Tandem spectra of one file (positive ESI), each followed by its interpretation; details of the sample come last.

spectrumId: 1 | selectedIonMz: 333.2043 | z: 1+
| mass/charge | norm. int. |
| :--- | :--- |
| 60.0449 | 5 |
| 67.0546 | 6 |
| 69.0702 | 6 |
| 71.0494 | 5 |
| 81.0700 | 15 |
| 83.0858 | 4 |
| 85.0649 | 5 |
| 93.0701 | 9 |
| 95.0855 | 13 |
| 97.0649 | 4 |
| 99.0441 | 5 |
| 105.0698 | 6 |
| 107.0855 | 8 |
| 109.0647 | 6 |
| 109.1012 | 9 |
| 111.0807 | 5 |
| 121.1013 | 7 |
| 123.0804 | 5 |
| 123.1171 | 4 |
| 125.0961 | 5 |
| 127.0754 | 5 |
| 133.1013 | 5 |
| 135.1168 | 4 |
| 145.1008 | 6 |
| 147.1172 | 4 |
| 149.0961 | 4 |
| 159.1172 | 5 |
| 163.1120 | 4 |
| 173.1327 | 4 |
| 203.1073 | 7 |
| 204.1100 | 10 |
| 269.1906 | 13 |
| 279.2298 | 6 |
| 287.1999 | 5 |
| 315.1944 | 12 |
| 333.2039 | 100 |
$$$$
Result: Ion formula probably C20H29O4+. A better scan would help confirm this. Confidence 0.85. RT 4.0 min.
Peak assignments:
333.2039 = precursor
315.1944 = C20H27O3+ loss of H2O
287.1999 = C19H27O2+ loss of CH2O2
269.1906 = C19H25O+ loss of CH2O2 + H2O
203.1073 = C13H15O2+
173.1327 = C13H17+
163.1120 = C11H15O+
159.1172 = C12H15+
149.0961 = C10H13O+
147.1172 = C11H15+
145.1008 = C11H13+
135.1168 = C10H15+
127.0754 = C7H11O2+
123.1171 = C9H15+
111.0807 = C7H11O+
109.1012 = C8H13+
109.0647 = C7H9O+
107.0855 = C8H11+
105.0698 = C8H9+
99.0441 = C5H7O2+
97.0649 = C6H9O+
95.0855 = C7H11+
93.0701 = C7H9+
85.0649 = C5H9O+
83.0858 = C6H11+
81.0700 = C6H9+
71.0494 = C4H7O+
69.0702 = C5H9+
67.0546 = C5H7+

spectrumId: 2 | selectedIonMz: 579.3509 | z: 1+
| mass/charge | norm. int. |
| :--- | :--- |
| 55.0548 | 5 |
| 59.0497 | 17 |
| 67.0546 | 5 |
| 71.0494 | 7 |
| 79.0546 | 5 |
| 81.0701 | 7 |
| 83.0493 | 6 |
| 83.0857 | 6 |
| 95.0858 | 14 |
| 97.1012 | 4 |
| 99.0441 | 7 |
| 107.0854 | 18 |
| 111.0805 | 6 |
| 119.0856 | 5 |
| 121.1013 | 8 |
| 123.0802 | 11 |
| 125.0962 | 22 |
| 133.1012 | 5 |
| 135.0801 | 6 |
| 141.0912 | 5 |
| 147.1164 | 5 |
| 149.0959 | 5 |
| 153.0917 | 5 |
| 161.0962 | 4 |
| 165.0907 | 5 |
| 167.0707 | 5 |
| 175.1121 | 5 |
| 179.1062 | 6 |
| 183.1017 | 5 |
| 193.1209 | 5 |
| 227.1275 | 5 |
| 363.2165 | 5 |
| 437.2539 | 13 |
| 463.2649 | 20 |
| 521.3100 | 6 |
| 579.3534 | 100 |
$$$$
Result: By mass alone: 153.0917 C9H13O2+, 147.1164 C11H15+, 141.0912 C8H13O2+, 119.0856 C9H11+, 111.0805 C7H11O+, 107.0854 C8H11+, 99.0441 C5H7O2+, 97.1012 C7H13+, 95.0858 C7H11+, 83.0857 C6H11+, 83.0493 C5H7O+, 81.0701 C6H9+, 79.0546 C6H7+, 71.0494 C4H7O+, 67.0546 C5H7+, 59.0497 C3H7O+, 55.0548 C4H7+. RT 4.0 min.

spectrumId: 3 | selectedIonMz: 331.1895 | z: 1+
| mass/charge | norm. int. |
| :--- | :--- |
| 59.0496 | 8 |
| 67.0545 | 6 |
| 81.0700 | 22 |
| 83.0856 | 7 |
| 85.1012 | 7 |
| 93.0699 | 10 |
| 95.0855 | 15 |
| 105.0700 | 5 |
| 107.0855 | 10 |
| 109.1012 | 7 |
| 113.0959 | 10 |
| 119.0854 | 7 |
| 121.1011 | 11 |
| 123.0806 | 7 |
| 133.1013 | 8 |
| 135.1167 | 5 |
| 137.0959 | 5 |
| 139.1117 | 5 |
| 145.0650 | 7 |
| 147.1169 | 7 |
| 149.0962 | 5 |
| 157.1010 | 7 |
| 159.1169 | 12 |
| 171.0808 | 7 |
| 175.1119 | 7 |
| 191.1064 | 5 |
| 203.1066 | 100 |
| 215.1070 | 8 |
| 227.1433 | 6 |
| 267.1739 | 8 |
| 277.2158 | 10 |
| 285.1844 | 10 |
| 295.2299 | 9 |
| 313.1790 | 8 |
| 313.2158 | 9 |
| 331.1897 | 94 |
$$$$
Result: Tentatively 15-Hydroxy-7-oxodehydroabietic acid, CC(C)(O)c1ccc2c(c1)C(=O)CC1C(C)(C(=O)O)CCCC21C (C20H26O4, [M+H]+). Likely class: Prenol lipids. Confidence 0.57. RT 4.0 min.
Chance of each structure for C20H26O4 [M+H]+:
15-Hydroxy-7-oxodehydroabietic acid, CC(C)(O)c1ccc2c(c1)C(=O)CC1C(C)(C(=O)O)CCCC21C 0.57
other 0.43
Peak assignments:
331.1897 = precursor
313.1790 = C20H25O3+ loss of H2O
285.1844 = C19H25O2+ loss of CH2O2
267.1739 = C19H23O+ loss of CH2O2 + H2O
227.1433 = C16H19O+
215.1070 = C14H15O2+
203.1066 = C13H15O2+
191.1064 = C12H15O2+
175.1119 = C12H15O+
171.0808 = C12H11O+
159.1169 = C12H15+
157.1010 = C12H13+
149.0962 = C10H13O+
147.1169 = C11H15+
145.0650 = C10H9O+
139.1117 = C9H15O+
137.0959 = C9H13O+
135.1167 = C10H15+
119.0854 = C9H11+
113.0959 = C7H13O+
109.1012 = C8H13+
107.0855 = C8H11+
105.0700 = C8H9+
95.0855 = C7H11+
93.0699 = C7H9+
85.1012 = C6H13+
83.0856 = C6H11+
81.0700 = C6H9+
67.0545 = C5H7+
59.0496 = C3H7O+

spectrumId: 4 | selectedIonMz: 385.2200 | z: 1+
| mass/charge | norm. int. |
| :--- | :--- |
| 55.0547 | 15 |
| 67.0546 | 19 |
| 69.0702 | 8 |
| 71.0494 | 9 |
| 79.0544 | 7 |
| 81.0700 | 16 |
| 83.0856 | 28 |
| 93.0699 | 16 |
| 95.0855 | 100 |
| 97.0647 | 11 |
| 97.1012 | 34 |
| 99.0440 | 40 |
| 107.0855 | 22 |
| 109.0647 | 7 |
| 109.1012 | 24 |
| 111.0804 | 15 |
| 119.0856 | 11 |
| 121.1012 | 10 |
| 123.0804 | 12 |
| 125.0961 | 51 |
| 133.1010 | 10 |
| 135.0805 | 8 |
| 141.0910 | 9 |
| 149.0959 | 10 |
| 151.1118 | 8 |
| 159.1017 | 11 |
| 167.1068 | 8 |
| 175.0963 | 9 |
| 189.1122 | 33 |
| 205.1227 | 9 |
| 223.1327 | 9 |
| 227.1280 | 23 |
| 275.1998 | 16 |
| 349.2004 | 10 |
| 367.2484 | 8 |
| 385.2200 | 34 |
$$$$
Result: Ion formula probably C20H33O7+. Another ion of the same compound would help confirm this. Confidence 0.81. RT 4.0 min.
Peak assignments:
385.2200 = precursor
349.2004 = C20H29O5+ loss of 2 H2O
275.1998 = C18H27O2+
227.1280 = C12H19O4+
223.1327 = C13H19O3+
205.1227 = C13H17O2+
189.1122 = C9H17O4+
175.0963 = C8H15O4+
167.1068 = C10H15O2+
159.1017 = C8H15O3+
151.1118 = C10H15O+
149.0959 = C10H13O+
141.0910 = C8H13O2+
135.0805 = C9H11O+
119.0856 = C9H11+
111.0804 = C7H11O+
109.1012 = C8H13+
109.0647 = C7H9O+
107.0855 = C8H11+
99.0440 = C5H7O2+
97.1012 = C7H13+
97.0647 = C6H9O+
95.0855 = C7H11+
93.0699 = C7H9+
83.0856 = C6H11+
81.0700 = C6H9+
79.0544 = C6H7+
71.0494 = C4H7O+
69.0702 = C5H9+
67.0546 = C5H7+
55.0547 = C4H7+

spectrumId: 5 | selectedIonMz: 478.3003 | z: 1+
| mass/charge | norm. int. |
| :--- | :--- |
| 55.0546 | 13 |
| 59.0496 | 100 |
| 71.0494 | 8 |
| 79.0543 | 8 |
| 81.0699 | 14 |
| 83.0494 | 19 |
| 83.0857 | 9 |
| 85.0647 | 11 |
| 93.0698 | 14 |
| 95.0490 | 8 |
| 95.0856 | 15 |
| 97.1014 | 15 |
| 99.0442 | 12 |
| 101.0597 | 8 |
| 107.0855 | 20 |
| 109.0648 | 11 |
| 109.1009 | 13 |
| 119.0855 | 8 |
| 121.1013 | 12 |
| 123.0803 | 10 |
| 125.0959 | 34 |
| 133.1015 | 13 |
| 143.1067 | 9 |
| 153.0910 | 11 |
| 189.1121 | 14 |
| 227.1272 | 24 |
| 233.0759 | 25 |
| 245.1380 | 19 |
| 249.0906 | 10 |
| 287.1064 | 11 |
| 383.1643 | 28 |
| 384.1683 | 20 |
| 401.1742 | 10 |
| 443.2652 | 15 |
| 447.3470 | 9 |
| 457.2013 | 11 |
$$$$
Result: Likely formula C23H40O9 ([M+NH4]+, ion C23H44NO9+). Confidence 0.84. RT 4.0 min.
Peak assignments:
443.2652 = C23H39O8+ loss of H2O + NH3
249.0906 = C17H13O2+
245.1380 = C12H21O5+
227.1272 = C12H19O4+
189.1121 = C9H17O4+
153.0910 = C9H13O2+
143.1067 = C8H15O2+
119.0855 = C9H11+
109.1009 = C8H13+
109.0648 = C7H9O+
107.0855 = C8H11+
101.0597 = C5H9O2+
99.0442 = C5H7O2+
97.1014 = C7H13+
95.0856 = C7H11+
95.0490 = C6H7O+
93.0698 = C7H9+
85.0647 = C5H9O+
83.0857 = C6H11+
83.0494 = C5H7O+
81.0699 = C6H9+
79.0543 = C6H7+
71.0494 = C4H7O+
59.0496 = C3H7O+
55.0546 = C4H7+

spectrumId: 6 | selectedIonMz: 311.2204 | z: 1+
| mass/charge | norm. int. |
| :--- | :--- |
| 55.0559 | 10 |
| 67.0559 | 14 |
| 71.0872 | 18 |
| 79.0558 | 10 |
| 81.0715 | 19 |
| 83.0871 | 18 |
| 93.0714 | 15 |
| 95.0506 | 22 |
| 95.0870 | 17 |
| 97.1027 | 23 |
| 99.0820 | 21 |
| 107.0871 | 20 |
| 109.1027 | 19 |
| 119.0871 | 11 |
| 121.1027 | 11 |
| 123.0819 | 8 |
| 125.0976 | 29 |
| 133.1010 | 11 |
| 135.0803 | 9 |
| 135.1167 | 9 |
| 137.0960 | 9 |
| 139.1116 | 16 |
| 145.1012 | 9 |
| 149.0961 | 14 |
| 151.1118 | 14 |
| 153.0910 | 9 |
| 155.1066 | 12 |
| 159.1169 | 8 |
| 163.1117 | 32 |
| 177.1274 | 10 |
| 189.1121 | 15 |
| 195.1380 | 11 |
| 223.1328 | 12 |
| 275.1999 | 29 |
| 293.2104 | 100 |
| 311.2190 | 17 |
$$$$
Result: Ion formula C18H31O4+; adduct and structure open. A better scan would help confirm this. RT 4.0 min.

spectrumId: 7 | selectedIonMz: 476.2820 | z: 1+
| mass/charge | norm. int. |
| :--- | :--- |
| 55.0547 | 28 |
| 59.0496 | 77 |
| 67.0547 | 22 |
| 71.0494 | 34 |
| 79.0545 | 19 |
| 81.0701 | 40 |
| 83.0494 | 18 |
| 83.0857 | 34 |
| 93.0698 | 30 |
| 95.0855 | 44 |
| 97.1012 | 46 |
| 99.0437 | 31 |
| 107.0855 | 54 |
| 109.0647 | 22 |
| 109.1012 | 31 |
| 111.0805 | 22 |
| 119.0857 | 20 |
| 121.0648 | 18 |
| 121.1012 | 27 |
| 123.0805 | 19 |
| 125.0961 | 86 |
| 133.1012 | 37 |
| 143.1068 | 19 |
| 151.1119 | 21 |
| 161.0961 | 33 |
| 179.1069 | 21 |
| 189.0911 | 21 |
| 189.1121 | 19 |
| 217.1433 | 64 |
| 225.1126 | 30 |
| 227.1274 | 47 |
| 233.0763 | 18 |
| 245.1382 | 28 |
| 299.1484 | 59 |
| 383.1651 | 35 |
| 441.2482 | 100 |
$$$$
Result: Ion formula probably C23H42NO9+. A better scan would help confirm this. Confidence 0.72. RT 4.0 min.
Peak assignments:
441.2482 = C23H37O8+ loss of H2O + NH3
299.1484 = C15H23O6+
245.1382 = C12H21O5+
227.1274 = C12H19O4+
225.1126 = C12H17O4+
217.1433 = C11H21O4+
189.1121 = C9H17O4+
189.0911 = C12H13O2+
179.1069 = C11H15O2+
161.0961 = C11H13O+
151.1119 = C10H15O+
143.1068 = C8H15O2+
121.0648 = C8H9O+
119.0857 = C9H11+
111.0805 = C7H11O+
109.1012 = C8H13+
109.0647 = C7H9O+
107.0855 = C8H11+
99.0437 = C5H7O2+
97.1012 = C7H13+
95.0855 = C7H11+
93.0698 = C7H9+
83.0857 = C6H11+
83.0494 = C5H7O+
81.0701 = C6H9+
79.0545 = C6H7+
71.0494 = C4H7O+
67.0547 = C5H7+
59.0496 = C3H7O+
55.0547 = C4H7+

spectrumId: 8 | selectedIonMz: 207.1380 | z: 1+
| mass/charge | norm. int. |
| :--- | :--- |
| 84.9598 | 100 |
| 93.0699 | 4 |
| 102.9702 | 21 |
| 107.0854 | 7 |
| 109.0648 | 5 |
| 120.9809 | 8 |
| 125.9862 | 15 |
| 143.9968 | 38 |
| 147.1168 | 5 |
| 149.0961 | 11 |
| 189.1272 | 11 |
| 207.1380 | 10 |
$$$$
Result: Likely formula C13H18O2 ([M+H]+, ion C13H19O2+). Much of the strong signal is not assigned to this ion. RT 4.0 min.

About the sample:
Species: Homo sapiens
Instrument: Q Exactive
Sample: material: anal region; extract: ethanol-water (9:1); method: C18 positive ESI, Q Exactive; clinical group: healthy
Study: Amerindians UrbanizationGradient
Tags: feces, urine, skin, urban
